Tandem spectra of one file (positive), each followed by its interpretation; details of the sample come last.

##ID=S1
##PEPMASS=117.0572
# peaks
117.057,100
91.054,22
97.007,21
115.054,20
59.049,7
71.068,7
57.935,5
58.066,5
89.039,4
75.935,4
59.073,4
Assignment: Small ions: 89.039 C7H5+. RT 3.0 min.

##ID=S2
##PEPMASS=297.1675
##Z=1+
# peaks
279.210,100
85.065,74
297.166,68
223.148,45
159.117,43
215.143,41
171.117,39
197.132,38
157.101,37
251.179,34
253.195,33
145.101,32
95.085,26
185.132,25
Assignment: Small ions: 171.117 C13H15+, 159.117 C12H15+, 157.101 C12H13+, 145.101 C11H13+, 95.085 C7H11+, 85.065 C5H9O+. RT 3.0 min.

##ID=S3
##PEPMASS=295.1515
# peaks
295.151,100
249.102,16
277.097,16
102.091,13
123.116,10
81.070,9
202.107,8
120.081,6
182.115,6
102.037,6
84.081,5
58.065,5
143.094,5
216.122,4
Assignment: Small ions: 123.116 C9H15+, 120.081 C8H10N+, 102.091 C5H12NO+, 84.081 C5H10N+, 81.070 C6H9+, 58.065 C3H8N+. Possible markers: 120.081 (phenylalanine immonium), 84.081 (lysine or pipecolate immonium). RT 3.1 min.

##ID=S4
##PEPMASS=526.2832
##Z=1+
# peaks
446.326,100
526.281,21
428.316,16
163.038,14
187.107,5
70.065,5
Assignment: Best ion formula, uncertain: C27H44NO7S+. A better scan would help confirm this. Confidence 0.74. RT 3.1 min.
Peaks: 70.065 C4H8N+; 163.038 C9H7O3+; 428.316 C27H42NO3+ (H2O4S lost); 446.326 C27H44NO4+ (SO3 lost); 526.281 C27H44NO7S+ precursor

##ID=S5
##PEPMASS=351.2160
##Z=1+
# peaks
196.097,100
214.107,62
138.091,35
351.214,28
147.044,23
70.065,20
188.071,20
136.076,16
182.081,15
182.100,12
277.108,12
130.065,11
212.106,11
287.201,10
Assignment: Small ions: 138.091 C8H12NO+, 136.076 C8H10NO+, 130.065 C9H8N+, 70.065 C4H8N+. Possible markers: 136.076 (tyrosine immonium), 70.065 (proline immonium). RT 3.1 min.

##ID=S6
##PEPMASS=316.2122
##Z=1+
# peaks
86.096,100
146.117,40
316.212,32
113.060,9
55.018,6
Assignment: Ion C16H30NO5+, likely [M+H]+ of C16H29NO5; structure open. A better scan would help confirm this. Confidence 0.79. RT 3.1 min.
Chance of each structure for C16H29NO5 [M+H]+: CC(C)CC(NC(=O)CCCCCCCCC(=O)O)C(=O)O (in silico), p=8%; CCC(C)C(NC(=O)CCCCCCCCC(=O)O)C(=O)O (in silico), p=4%; other, p=88%
Peaks: 55.018 C3H3O+; 86.096 C5H12N+; 113.060 C6H9O2+; 146.117 C7H16NO2+ (C9H14O3 lost); 316.212 C16H30NO5+ precursor

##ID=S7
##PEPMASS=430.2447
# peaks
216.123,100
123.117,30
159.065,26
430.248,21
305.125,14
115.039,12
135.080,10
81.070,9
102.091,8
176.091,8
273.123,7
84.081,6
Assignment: [M+H]+ of C21H35NO8, probably COC(=O)CCC(=O)OCCN1C(C)(C)CC(OC(=O)CCC(=O)OC)CC1(C)C. Confidence 0.75. RT 3.2 min.
Chance of each structure for C21H35NO8 [M+H]+: COC(=O)CCC(=O)OCCN1C(C)(C)CC(OC(=O)CCC(=O)OC)CC1(C)C, p=75%; other, p=25%
Peaks: 81.070 C6H9+; 84.081 C5H10N+ tetrahydropyridinium (piperidine type); 102.091 C5H12NO+; 115.039 C5H7O3+; 123.117 C9H15+; 135.080 C9H11O+; 159.065 C7H11O4+; 176.091 C7H14NO4+; 216.123 C10H18NO4+; 430.248 C21H36NO8+ precursor

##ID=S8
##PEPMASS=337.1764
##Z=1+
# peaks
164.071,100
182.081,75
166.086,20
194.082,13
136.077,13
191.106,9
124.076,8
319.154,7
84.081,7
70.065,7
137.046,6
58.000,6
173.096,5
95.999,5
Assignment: Ion C17H25N2O5+, likely [M+H]+ of C17H24N2O5; structure open. A better scan would help confirm this. Confidence 0.76. RT 3.2 min.
Peaks: 70.065 C4H8N+; 84.081 C5H10N+; 124.076 C7H10NO+; 164.071 C9H10NO2+ (C8H15NO3 lost); 166.086 C9H12NO2+ (C8H13NO3 lost); 173.096 C12H13O+ (C5H12N2O4 lost); 182.081 C9H12NO3+ (C8H13NO2 lost); 191.106 C12H15O2+ (C5H10N2O3 lost); 194.082 C10H12NO3+ (C7H13NO2 lost)

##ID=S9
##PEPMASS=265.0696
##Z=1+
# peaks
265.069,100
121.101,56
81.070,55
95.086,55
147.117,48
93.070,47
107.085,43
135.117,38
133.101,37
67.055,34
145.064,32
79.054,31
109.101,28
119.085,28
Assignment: Small ions: 119.085 C9H11+, 109.101 C8H13+, 107.085 C8H11+, 95.086 C7H11+, 93.070 C7H9+, 81.070 C6H9+, 79.054 C6H7+, 67.055 C5H7+. RT 3.3 min.

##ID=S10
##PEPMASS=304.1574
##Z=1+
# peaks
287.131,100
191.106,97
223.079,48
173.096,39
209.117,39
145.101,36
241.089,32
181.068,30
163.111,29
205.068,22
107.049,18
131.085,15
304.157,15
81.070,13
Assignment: Composition C14H26NO4S+; not identified further. A better scan would help confirm this. Confidence 0.91. RT 3.3 min.
Peaks: 81.070 C6H9+; 107.049 C7H7O+ (C7H19NO3S lost); 131.085 C10H11+ (C4H15NO4S lost); 145.101 C11H13+ (C3H13NO4S lost); 163.111 C11H15O+ (C3H11NO3S lost); 173.096 C12H13O+ (C2H13NO3S lost); 191.106 C12H15O2+ (C2H11NO2S lost); 205.068 C12H13OS+ (C2H13NO3 lost); 209.117 C12H17O3+ (C2H9NOS lost); 223.079 C12H15O2S+ (C2H11NO2 lost); 241.089 C12H17O3S+ (C2H9NO lost); 287.131 C14H23O4S+ (NH3 lost); 304.157 C14H26NO4S+ precursor

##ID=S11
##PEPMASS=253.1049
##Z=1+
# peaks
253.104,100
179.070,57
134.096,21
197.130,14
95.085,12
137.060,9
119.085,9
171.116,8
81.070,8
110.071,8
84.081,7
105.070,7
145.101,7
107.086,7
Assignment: Small ions: 145.101 C11H13+, 134.096 C9H12N+, 119.085 C9H11+, 110.071 C5H8N3+, 107.086 C8H11+, 105.070 C8H9+, 95.085 C7H11+, 84.081 C5H10N+, 81.070 C6H9+. RT 3.3 min.

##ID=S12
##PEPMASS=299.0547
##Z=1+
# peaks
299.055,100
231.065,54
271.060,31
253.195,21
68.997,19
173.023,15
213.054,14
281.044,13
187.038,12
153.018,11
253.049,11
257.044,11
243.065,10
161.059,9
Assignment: Neutral losses: H2O to 281.044, CO to 271.060, CH2O2 to 253.049, C3H2O3 to 213.054. RT 3.3 min.

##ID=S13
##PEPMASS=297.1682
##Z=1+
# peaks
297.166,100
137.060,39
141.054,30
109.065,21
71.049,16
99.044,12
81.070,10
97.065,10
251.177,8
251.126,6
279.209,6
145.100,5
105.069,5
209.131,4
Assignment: Neutral losses: C2H6O to 251.126. Small ions: 141.054 C7H9O3+, 109.065 C7H9O+, 99.044 C5H7O2+, 97.065 C6H9O+, 81.070 C6H9+, 71.049 C4H7O+. RT 3.4 min.

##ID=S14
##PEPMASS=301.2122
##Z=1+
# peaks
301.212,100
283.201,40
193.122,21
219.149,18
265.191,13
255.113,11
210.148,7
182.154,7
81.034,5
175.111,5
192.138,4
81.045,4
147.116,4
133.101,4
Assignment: Best ion formula, uncertain: C15H29N2O4+. A better scan would help confirm this. Confidence 0.86. RT 3.4 min.
Chance of each structure for C15H28N2O4 [M+H]+: 6-amino-2-(9-oxononanoylamino)hexanoic acid, NCCCCC(NC(=O)CCCCCCCC=O)C(=O)O, p=12%; 6-amino-2-(8-oxononanoylamino)hexanoic acid, CC(=O)CCCCCCC(=O)NC(CCCCN)C(=O)O, p=7%; other, p=81%
Peaks: 81.034 C5H5O+; 81.045 C4H5N2+; 133.101 C10H13+ (C5H16N2O4 lost); 147.116 C11H15+ (C4H14N2O4 lost); 175.111 C12H15O+ (C3H14N2O3 lost); 182.154 C11H20NO+ (C4H9NO3 lost); 192.138 C12H18NO+ (C3H11NO3 lost); 193.122 C12H17O2+ (C3H12N2O2 lost); 210.148 C12H20NO2+ (C3H9NO2 lost); 219.149 C13H19N2O+ (C2H10O3 lost); 265.191 C15H25N2O2+ (2 H2O lost); 283.201 C15H27N2O3+ (H2O lost); 301.212 C15H29N2O4+ precursor

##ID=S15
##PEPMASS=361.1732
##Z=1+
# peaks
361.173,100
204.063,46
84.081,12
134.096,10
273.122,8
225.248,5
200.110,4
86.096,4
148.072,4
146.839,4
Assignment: Best ion formula, uncertain: C17H26N2NaO5+. This ion alone may not settle the call. Confidence 0.65. RT 3.4 min.
Peaks: 84.081 C5H10N+; 86.096 C5H12N+; 134.096 C9H12N+; 148.072 C7H11NNaO+; 204.063 C9H11NNaO3+ (C8H15NO2 lost); 361.173 C17H26N2NaO5+ precursor

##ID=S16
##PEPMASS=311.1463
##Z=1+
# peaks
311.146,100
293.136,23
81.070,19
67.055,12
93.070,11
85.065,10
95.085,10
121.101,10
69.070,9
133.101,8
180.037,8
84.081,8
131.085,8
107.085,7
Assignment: Neutral losses: H2O to 293.136. Small ions: 133.101 C10H13+, 131.085 C10H11+, 107.085 C8H11+, 95.085 C7H11+, 93.070 C7H9+, 85.065 C5H9O+, 84.081 C5H10N+, 81.070 C6H9+, 69.070 C5H9+, 67.055 C5H7+. Possible markers: 84.081 (lysine or pipecolate immonium). RT 3.5 min.

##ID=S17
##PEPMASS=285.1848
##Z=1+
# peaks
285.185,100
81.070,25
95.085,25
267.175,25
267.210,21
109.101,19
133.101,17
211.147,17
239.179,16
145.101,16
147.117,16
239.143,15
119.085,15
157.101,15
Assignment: Neutral losses: H2O to 267.175, CH2O2 to 239.179, C2H6O to 239.143. Small ions: 157.101 C12H13+, 147.117 C11H15+, 145.101 C11H13+, 133.101 C10H13+, 119.085 C9H11+, 109.101 C8H13+, 95.085 C7H11+, 81.070 C6H9+. RT 3.5 min.

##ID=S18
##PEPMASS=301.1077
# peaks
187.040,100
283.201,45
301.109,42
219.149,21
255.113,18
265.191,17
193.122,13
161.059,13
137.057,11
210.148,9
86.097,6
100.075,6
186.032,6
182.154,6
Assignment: Best ion formula, uncertain: C17H17O5+. A better scan would help confirm this. RT 3.5 min.

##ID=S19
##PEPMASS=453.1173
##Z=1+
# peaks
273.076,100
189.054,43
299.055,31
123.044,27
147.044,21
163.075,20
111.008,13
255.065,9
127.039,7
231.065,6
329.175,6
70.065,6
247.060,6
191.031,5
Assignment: Best ion formula, uncertain: C24H21O9+. Confidence 0.77. RT 3.5 min.
Peaks: 111.008 C5H3O3+; 123.044 C7H7O2+; 127.039 C6H7O3+; 147.044 C9H7O2+; 163.075 C10H11O2+; 189.054 C11H9O3+; 231.065 C13H11O4+; 247.060 C13H11O5+; 255.065 C15H11O4+ (C9H10O5 lost); 273.076 C15H13O5+ (C9H8O4 lost); 299.055 C16H11O6+ (C8H10O3 lost)

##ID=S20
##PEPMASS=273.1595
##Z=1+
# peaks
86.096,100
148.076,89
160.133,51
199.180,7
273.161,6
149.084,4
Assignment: Best ion formula, uncertain: C16H21N2O2+. A better scan would help confirm this. Confidence 0.69. RT 3.5 min.
Peaks: 86.096 C5H12N+ (C11H9NO2 lost); 148.076 C9H10NO+ (C7H11NO lost); 273.161 C16H21N2O2+ precursor

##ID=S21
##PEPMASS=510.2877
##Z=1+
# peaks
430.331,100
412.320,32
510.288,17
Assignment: Best ion formula, uncertain: C27H44NO6S+. Confidence 0.82. RT 3.5 min.
Peaks: 412.320 C27H42NO2+ (H2O4S lost); 430.331 C27H44NO3+ (SO3 lost); 510.288 C27H44NO6S+ precursor

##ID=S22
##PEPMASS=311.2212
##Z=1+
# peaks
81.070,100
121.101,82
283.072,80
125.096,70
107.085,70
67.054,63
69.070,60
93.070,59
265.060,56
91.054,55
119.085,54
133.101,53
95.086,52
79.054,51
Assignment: Small ions: 133.101 C10H13+, 125.096 C8H13O+, 119.085 C9H11+, 107.085 C8H11+, 95.086 C7H11+, 93.070 C7H9+, 91.054 C7H7+, 81.070 C6H9+, 79.054 C6H7+, 69.070 C5H9+, 67.054 C5H7+. Possible markers: 91.054 (benzyl or tropylium). RT 3.6 min.

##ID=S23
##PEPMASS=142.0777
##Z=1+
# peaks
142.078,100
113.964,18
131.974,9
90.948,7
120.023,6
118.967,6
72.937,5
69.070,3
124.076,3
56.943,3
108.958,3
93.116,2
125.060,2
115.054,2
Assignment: Likely inorganic or metal-containing ion. Confidence 0.80. RT 3.6 min.

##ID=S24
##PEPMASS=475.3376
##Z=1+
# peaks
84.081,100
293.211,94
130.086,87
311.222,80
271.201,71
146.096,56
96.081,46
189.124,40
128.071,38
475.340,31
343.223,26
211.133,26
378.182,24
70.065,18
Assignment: Best ion formula, uncertain: C24H47N2O7+. Confidence 0.59. RT 3.6 min.
Peaks: 70.065 C4H8N+; 84.081 C5H10N+; 96.081 C6H10N+; 128.071 C6H10NO2+; 130.086 C6H12NO2+; 146.096 C10H12N+; 189.124 C8H17N2O3+; 211.133 C12H19O3+; 271.201 C14H27N2O3+; 311.222 C18H31O4+ (C6H16N2O3 lost); 343.223 C17H31N2O5+ (C7H16O2 lost); 475.340 C24H47N2O7+ precursor

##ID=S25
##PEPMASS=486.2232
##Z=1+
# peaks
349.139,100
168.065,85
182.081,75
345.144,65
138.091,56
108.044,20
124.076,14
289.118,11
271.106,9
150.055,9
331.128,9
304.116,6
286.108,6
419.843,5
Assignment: Ranked ion formulas (unconfirmed): C25H32N3O7+ (score 0.51, explains 91%). Top candidate: [M+H]+ of C25H31N3O7. Assuming C25H32N3O7+: main product ions: 349.139 C17H21N2O6+, 345.144 C18H21N2O5+, 331.128 C17H19N2O5+, 289.118 C15H17N2O4+, 286.108 C16H16NO4+, 182.081 C9H12NO3+, 168.065 C8H10NO3+, 150.055 C8H8NO2+, 138.091 C8H12NO+, 124.076 C7H10NO+, 108.044 C6H6NO+. RT 3.6 min.

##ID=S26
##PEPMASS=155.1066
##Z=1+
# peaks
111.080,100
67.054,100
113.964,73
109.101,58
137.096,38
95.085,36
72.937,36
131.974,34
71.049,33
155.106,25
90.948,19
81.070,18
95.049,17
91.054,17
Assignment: Ion C9H15O2+, likely [M+H]+ of C9H14O2; structure open. Confidence 0.88. RT 3.6 min.
Peaks: 67.054 C5H7+ (C4H8O2 lost); 71.049 C4H7O+ (C5H8O lost); 81.070 C6H9+ (C3H6O2 lost); 91.054 C7H7+ (C2H8O2 lost); 95.049 C6H7O+ (C3H8O lost); 95.085 C7H11+ (C2H4O2 lost); 109.101 C8H13+ (CH2O2 lost); 111.080 C7H11O+ (C2H4O lost); 137.096 C9H13O+ (H2O lost); 155.106 C9H15O2+ precursor

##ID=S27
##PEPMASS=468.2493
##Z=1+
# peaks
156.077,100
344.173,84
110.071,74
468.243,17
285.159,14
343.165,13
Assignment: Best ion formula, uncertain: C26H34N3O5+. This ion alone may not settle the call. Confidence 0.55. RT 3.7 min.
Peaks: 110.071 C5H8N3+; 156.077 C6H10N3O2+; 285.159 C17H21N2O2+ (C9H13NO3 lost); 343.165 C19H23N2O4+ (C7H11NO lost); 344.173 C19H24N2O4+•

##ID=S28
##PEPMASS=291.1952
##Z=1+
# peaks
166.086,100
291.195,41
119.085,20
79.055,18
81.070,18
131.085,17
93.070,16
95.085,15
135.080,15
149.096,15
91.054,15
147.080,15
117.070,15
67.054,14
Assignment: Composition C18H27O3+; not identified further. Confidence 0.97. RT 3.7 min.
Peaks: 67.054 C5H7+; 79.055 C6H7+; 81.070 C6H9+; 91.054 C7H7+; 93.070 C7H9+ (C11H18O3 lost); 95.085 C7H11+ (C11H16O3 lost); 117.070 C9H9+ (C9H18O3 lost); 119.085 C9H11+ (C9H16O3 lost); 131.085 C10H11+ (C8H16O3 lost); 135.080 C9H11O+ (C9H16O2 lost); 147.080 C10H11O+ (C8H16O2 lost); 149.096 C10H13O+ (C8H14O2 lost); 291.195 C18H27O3+ precursor

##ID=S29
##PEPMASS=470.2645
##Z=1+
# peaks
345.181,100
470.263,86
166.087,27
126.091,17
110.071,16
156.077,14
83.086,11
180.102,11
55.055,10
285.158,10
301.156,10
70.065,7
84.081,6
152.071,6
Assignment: Best ion formula, uncertain: C26H36N3O5+. Possibly formed in the source. Confidence 0.83. RT 3.7 min.
Peaks: 55.055 C4H7+; 70.065 C4H8N+; 83.086 C6H11+; 84.081 C5H10N+; 110.071 C5H8N3+; 126.091 C7H12NO+; 152.071 C8H10NO2+; 156.077 C6H10N3O2+; 166.087 C9H12NO2+; 180.102 C10H14NO2+; 345.181 C19H25N2O4+ (C7H11NO lost); 470.263 C26H36N3O5+ precursor

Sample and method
Source given for the study: environmental samples
Acquired on: Q Exactive
Sample: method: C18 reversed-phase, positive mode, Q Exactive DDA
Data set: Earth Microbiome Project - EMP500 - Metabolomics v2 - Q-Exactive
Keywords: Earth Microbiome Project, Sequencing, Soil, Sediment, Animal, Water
